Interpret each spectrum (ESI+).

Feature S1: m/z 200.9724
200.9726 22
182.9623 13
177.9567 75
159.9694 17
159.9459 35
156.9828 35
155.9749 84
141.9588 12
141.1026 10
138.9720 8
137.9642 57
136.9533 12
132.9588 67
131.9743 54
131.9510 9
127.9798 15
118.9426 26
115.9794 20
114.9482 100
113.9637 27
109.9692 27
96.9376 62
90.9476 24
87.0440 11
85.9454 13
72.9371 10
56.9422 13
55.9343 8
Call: Reads as inorganic or metal-containing ion. Confidence 0.80. Elutes at 0.0 min. Energy setting: 35.

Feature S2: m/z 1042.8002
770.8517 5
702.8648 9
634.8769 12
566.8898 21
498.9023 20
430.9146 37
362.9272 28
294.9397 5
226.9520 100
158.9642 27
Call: Probably not a sample metabolite as such: salt cluster ion, C15H13O28F3Na15+. Confidence 0.95. Elutes at 0.9 min. Energy setting: 35.

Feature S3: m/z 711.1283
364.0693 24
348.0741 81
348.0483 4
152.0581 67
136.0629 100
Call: Ranked ion formulas (unconfirmed): C25H32N2O20P+ (100% of fragment height). Elutes at 1.6 min. Energy setting: 35.

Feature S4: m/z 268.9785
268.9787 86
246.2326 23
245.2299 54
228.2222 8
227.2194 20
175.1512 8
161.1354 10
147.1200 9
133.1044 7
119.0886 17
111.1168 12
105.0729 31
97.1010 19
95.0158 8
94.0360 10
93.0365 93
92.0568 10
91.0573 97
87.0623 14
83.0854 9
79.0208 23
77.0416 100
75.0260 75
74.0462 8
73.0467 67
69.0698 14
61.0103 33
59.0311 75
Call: Unassigned. The spectrum may be mixed. Elutes at 1.8 min. Energy setting: 35.

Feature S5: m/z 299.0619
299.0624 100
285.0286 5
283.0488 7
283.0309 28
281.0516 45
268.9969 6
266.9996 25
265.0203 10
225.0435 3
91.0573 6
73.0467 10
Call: Reads as metal adduct ion. Confidence 0.52. Elutes at 2.4 min. Energy setting: 35.

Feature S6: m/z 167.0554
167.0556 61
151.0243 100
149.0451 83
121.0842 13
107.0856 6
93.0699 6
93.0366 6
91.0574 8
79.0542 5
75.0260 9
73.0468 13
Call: Neutral losses: H2O to 149.0451. Tentative composition C5H11O6+. This spectrum alone may not be enough to confirm it. Confidence 0.79. Elutes at 2.6 min. Energy setting: 35.
Ranked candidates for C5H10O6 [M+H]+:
- Xylonic acid, O=C(O)C(O)C(O)C(O)CO 0.31
- Xylan,Birch, OC1OC(O)C(O)C(O)C1O 0.03
- other 0.66

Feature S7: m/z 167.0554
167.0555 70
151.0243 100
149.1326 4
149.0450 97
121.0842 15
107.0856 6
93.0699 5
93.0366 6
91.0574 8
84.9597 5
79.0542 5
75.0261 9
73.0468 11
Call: Neutral losses: H2O to 149.0450. Tentative composition C5H11O6+. This spectrum alone may not be enough to confirm it. Confidence 0.69. Elutes at 3.3 min. Energy setting: 35.
Ranked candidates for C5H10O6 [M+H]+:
- Xylonic acid, O=C(O)C(O)C(O)C(O)CO 0.21
- Xylan,Birch, OC1OC(O)C(O)C(O)C1O 0.04
- other 0.75

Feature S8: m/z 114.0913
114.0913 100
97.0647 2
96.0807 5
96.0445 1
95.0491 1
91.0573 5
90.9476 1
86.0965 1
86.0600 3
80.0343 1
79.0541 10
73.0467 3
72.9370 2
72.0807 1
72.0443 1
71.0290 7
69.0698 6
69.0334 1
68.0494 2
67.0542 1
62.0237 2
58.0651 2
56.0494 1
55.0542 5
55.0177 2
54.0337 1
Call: Neutral losses: H2O to 96.0807, C2H4 to 86.0600, H2O + NH3 to 79.0541, CH3NO to 69.0698. Fragments: 79.0541 C6H7+, 69.0698 C5H9+. Tentatively Caprolactam, OC1=NCCCCC1 (C6H11NO, [M+H]+). Confidence 0.53. The spectrum may be mixed. Elutes at 4.8 min. Energy setting: 35.
Ranked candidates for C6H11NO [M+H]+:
- Caprolactam, OC1=NCCCCC1 0.53
- Cyclohexanone oxime, ON=C1CCCCC1 0.07
- other 0.40

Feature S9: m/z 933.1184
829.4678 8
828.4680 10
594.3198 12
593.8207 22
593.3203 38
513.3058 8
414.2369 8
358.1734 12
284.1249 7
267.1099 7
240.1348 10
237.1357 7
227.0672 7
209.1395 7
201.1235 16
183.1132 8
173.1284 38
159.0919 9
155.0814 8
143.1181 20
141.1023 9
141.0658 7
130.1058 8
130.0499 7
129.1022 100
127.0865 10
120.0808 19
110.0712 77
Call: Small ions: 173.1284 C8H17N2O2+, 159.0919 C10H11N2+, 143.1181 C7H15N2O+, 141.1023 C7H13N2O+, 129.1022 C6H13N2O+, 127.0865 C6H11N2O+, 120.0808 C8H10N+, 110.0712 C5H8N3+. Often a marker: 120.0808 (phenylalanine immonium), 110.0712 (histidine immonium); isomers are possible. The spectrum may be mixed. Elutes at 5.3 min. Energy setting: 35.

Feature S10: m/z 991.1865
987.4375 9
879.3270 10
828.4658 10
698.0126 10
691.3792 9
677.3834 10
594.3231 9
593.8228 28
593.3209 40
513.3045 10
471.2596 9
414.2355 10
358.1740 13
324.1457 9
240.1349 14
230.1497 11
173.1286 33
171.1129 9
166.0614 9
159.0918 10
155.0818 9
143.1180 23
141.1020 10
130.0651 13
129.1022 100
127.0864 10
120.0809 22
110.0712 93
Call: Small ions: 173.1286 C8H17N2O2+, 159.0918 C10H11N2+, 143.1180 C7H15N2O+, 130.0651 C9H8N+, 129.1022 C6H13N2O+, 127.0864 C6H11N2O+, 120.0809 C8H10N+, 110.0712 C5H8N3+. Often a marker: 120.0809 (phenylalanine immonium), 110.0712 (histidine immonium); isomers are possible. The spectrum may be mixed. Elutes at 5.3 min. Energy setting: 35.

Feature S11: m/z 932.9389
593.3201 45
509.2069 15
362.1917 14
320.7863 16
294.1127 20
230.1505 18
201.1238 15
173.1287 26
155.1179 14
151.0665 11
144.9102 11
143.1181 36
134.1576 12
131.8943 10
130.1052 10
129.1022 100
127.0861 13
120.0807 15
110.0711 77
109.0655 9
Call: Small ions: 173.1287 C8H17N2O2+, 155.1179 C8H15N2O+, 143.1181 C7H15N2O+, 129.1022 C6H13N2O+, 120.0807 C8H10N+, 110.0711 C5H8N3+. Often a marker: 110.0711 (histidine immonium); isomers are possible. Elutes at 5.4 min. Energy setting: 35.

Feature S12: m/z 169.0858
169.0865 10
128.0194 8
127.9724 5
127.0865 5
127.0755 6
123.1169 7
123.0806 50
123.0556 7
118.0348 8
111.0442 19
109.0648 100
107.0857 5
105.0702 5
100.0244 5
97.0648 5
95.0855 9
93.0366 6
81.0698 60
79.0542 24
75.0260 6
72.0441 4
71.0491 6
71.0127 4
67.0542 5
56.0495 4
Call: Neutral losses: CH2O2 to 123.0806, C2H4O2 to 109.0648. Likely formula C9H12O3 ([M+H]+, ion C9H13O3+). Confidence 0.80. Elutes at 5.7 min. Energy setting: 35.
Ranked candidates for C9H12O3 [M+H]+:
- 3-methyl-2-(3-oxobutyl)-2H-furan-5-one, CC(=O)CCC1OC(=O)C=C1C 0.13
- 3,5-dimethyl-5-(2-oxopropyl)furan-2-one, CC(=O)CC1(C)C=C(C)C(=O)O1 0.13
- CC(=O)CCC1=C(C)COC1=O (in silico) 0.05
- other 0.69

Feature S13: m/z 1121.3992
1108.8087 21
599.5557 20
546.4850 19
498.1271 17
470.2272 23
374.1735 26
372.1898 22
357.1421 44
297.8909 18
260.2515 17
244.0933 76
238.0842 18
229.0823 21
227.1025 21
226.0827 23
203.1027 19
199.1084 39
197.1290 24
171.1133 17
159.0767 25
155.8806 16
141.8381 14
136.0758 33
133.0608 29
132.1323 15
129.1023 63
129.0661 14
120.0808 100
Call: Small ions: 171.1133 C8H15N2O2+, 159.0767 C6H11N2O3+, 136.0758 C8H10NO+, 129.1023 C6H13N2O+, 129.0661 C5H9N2O2+, 120.0808 C8H10N+. Often a marker: 136.0758 (tyrosine immonium), 120.0808 (phenylalanine immonium); isomers are possible. The spectrum may be mixed. Elutes at 6.0 min. Energy setting: 35.

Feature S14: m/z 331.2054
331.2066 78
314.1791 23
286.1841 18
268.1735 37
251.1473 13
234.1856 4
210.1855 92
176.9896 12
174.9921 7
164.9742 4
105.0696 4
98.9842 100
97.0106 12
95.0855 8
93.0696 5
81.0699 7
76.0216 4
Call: Neutral losses: NH3 to 314.1791, CH3NO to 286.1841. Small ions: 95.0855 C7H11+, 81.0699 C6H9+. Elutes at 6.1 min. Energy setting: 35.

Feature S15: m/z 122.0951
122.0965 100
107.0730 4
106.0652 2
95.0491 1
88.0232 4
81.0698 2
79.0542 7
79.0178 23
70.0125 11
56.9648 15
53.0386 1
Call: Small ions: 106.0652 C7H8N+, 81.0698 C6H9+, 79.0542 C6H7+, 53.0386 C4H5+. Elutes at 6.1 min. Energy setting: 35.

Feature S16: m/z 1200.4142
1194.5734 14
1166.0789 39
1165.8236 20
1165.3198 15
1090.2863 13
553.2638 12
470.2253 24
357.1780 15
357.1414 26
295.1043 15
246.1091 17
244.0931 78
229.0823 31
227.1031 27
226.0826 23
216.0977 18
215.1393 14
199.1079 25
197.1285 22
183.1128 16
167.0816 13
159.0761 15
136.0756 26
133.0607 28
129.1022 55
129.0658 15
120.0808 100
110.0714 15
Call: Small ions: 167.0816 C8H11N2O2+, 159.0761 C6H11N2O3+, 136.0756 C8H10NO+, 129.1022 C6H13N2O+, 129.0658 C5H9N2O2+, 120.0808 C8H10N+, 110.0714 C5H8N3+. Often a marker: 136.0756 (tyrosine immonium), 120.0808 (phenylalanine immonium), 110.0714 (histidine immonium); isomers are possible. The spectrum may be mixed. Elutes at 6.1 min. Energy setting: 35.

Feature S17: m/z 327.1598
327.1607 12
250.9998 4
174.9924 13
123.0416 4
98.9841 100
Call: Tentative composition C20H23O4+. This spectrum alone may not be enough to confirm it. Much of the strong signal is not assigned to this ion. The spectrum may be mixed. Elutes at 6.7 min. Energy setting: 35.

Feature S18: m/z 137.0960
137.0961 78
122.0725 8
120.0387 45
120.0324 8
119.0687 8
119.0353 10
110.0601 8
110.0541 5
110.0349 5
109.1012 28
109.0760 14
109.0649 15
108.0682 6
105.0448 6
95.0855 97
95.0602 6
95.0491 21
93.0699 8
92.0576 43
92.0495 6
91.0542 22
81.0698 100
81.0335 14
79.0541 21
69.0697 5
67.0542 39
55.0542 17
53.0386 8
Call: Neutral losses: C2H2O to 95.0855. Fragment formulas: 95.0855 C7H11+, 81.0698 C6H9+, 67.0542 C5H7+. Likely formula C9H12O ([M+H]+, ion C9H13O+). Confidence 0.73. The spectrum may be mixed. Elutes at 6.8 min. Energy setting: 35.
Ranked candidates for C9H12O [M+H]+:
- 1-Phenyl-1-propanol, CCC(O)c1ccccc1 0.06
- 4-ethylbenzyl alcohol, CCc1ccc(CO)cc1 0.04
- Cc1ccc(C(C)O)cc1 0.03
- other 0.87

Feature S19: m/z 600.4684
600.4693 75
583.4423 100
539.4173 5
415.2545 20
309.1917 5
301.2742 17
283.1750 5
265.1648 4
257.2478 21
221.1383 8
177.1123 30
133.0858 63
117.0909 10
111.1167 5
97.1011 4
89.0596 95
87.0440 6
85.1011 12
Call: Neutral losses: NH3 to 583.4423. Likely Polidocanol, CCCCCCCCCCCCOCCOCCOCCOCCOCCOCCOCCOCCOCCO or a close isomer (C30H62O10, [M+NH4]+). Confidence 0.80. Elutes at 9.7 min. Energy setting: 35.
Ranked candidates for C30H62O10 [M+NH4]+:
- Polidocanol, CCCCCCCCCCCCOCCOCCOCCOCCOCCOCCOCCOCCOCCO 0.80
- other 0.20

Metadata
Sample origin: Homo sapiens
MS platform: Thermo Orbitrap Fusion Lumos Tribrid
Method: reversed-phase positive mode
Clinical group: leukemia
Material: pre-infusion CD19 CAR-T cells
Sample: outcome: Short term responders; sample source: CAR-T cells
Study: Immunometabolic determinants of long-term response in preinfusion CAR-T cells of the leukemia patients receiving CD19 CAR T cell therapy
